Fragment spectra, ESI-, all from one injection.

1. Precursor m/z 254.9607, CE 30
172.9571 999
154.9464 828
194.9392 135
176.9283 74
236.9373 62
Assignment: Likely inorganic or metal-containing ion. Confidence 0.80. The spectrum may be mixed. RT = 1017 s

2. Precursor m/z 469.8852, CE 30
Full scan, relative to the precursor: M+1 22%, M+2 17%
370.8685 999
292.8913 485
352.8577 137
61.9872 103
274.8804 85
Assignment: Likely inorganic or metal-containing ion. Confidence 0.80. RT = 1018 s

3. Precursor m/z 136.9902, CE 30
94.9796 999 <CH3O3S- loss of C2H2O>
76.9689 68 <CHO2S- loss of C2H4O2>
72.0037 45
Assignment: Ion formula probably C3H5O4S-. Confidence 0.52. RT = 1018 s

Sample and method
Sample origin: Mus musculus
Mass spectrometer: Thermo Q Exactive HF-X Orbitrap
Preparation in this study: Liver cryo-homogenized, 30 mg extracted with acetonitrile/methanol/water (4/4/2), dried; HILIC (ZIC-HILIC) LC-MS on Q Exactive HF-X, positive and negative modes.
Method: HILIC negative mode
Treatment: fed (control)
Extract: acetonitrile/methanol/water 4/4/2
Material: Liver
Genotype: wild type
Title: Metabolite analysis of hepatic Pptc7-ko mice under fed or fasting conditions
